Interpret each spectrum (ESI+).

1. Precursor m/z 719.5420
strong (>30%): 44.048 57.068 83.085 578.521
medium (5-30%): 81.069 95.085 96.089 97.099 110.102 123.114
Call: Best ion formula, uncertain: C43H76O6P+. Eluted at 634 s.

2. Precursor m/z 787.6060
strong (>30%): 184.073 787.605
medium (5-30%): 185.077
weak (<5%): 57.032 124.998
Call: Ion formula C44H85NO8P+; adduct and structure open. The selected precursor is its M+1 isotope peak. Eluted at 640 s.

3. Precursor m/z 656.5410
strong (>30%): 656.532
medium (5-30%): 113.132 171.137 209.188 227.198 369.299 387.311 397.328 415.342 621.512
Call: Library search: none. Formula: undetermined. Low-mass fragments fit 171.137 C10H19O2+, 113.132 C8H17+. Eluted at 652 s.

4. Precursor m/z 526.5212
strong (>30%): 526.519 [C33H68NO3+ (precursor)]
medium (5-30%): 270.278 [C17H36NO+] 283.263 [C18H35O2+]
weak (<5%): 43.053 45.031 55.052 70.063 71.084 [C5H11+] 133.083 284.263
Call: Ion formula C33H68NO3+; adduct and structure open. Class: Fatty Acyls. This scan alone may not settle the call. Eluted at 654 s.

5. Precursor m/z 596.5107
strong (>30%): 85.100 [C6H13+] 99.078 101.058 [C5H9O2+] 115.074 [C6H11O2+] 588.404 596.509 [C32H70NO8+ (precursor)]
medium (5-30%): 57.069 [C4H9+] 103.073 381.248 535.460
Call: Best ion formula, uncertain: C32H70NO8+. This scan alone may not settle the call. Eluted at 655 s.
Candidates for C32H66O8 [M+NH4]+, with the chance of each: CCCCCCCCCCCCCCCCCCOCCOCCOCCOCCOCCOCCOCCO: 0.40; not listed: 0.60

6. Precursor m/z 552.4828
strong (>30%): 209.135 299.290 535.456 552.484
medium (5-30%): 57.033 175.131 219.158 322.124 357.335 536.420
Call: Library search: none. Formula: undetermined. Low-mass fragments fit 57.033 C3H5O+. Eluted at 655 s.

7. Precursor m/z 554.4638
strong (>30%): 57.069 [C4H9+] 71.084 [C5H11+] 89.058 113.132 [C8H17+] 117.089 133.083 554.469
medium (5-30%): 131.106 [C7H15O2+] 173.114 421.351 [C23H49O6+]
Call: Likely formula C29H60O8 ([M+NH4]+, ion C29H64NO8+). Eluted at 657 s.
Candidates for C29H60O8 [M+NH4]+, with the chance of each: CCCCCCCCCCCCCCCOCCOCCOCCOCCOCCOCCOCCO: 0.30; not listed: 0.70

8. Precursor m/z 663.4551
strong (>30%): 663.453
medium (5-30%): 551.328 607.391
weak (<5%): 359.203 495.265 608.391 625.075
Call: [M+H]+ of C42H63O4P, probably Tris(2,4-di-tert-butylphenyl)phosphate, CC(C)(C)c1ccc(OP(=O)(Oc2ccc(C(C)(C)C)cc2C(C)(C)C)Oc2ccc(C(C)(C)C)cc2C(C)(C)C)c(C(C)(C)C)c1. Eluted at 661 s.

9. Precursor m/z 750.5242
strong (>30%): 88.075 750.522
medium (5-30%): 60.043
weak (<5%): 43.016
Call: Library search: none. Formula: undetermined. Low-mass fragments fit 88.075 C4H10NO+, 60.043 C2H6NO+. Eluted at 664 s.

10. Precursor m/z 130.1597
strong (>30%): 88.111 [C5H14N+ (C3H6 lost)] 130.158 [C8H20N+ (precursor)]
medium (5-30%): 46.064 [C2H8N+ (C6H12 lost)] 57.069 [C4H9+ (C4H11N lost)]
weak (<5%): 43.054 [C3H7+ (C5H13N lost)] 74.095 [C4H12N+ (C4H8 lost)] 86.939
Call: Ion formula C8H20N+; adduct and structure open. This scan alone may not settle the call. Eluted at 802 s.

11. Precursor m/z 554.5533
strong (>30%): 83.085 [C6H11+] 88.075 270.278 [C17H36NO+] 283.263 [C18H35O2+] 298.312 311.295
medium (5-30%): 57.070 [C4H9+] 69.067 106.084 554.550 [C35H72NO3+ (precursor)]
Call: Ion formula C35H72NO3+; adduct and structure open. Eluted at 802 s.

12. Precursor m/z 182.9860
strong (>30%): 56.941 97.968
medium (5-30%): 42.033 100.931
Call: Reads as iron adduct ion (FeC5H7N2O2+). Eluted at 805 s.

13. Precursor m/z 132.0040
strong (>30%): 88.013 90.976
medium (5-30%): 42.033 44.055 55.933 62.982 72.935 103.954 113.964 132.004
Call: Reads as inorganic or metal-containing ion. This scan alone may not settle the call. Eluted at 811 s.

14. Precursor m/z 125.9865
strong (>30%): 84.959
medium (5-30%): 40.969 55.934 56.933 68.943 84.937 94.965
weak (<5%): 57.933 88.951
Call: Reads as inorganic or metal-containing ion. Eluted at 833 s.

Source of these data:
Organism: Aspergillus parvulus
MS platform: 6545 Q-TOF LC/MS
Medium: potato dextrose agar
Strain: IBT 22039
Setting: agar plate screening
Title: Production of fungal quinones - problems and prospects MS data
Keywords: Penicillium, quinones, toluquinone, terreic acid, anthraquinones
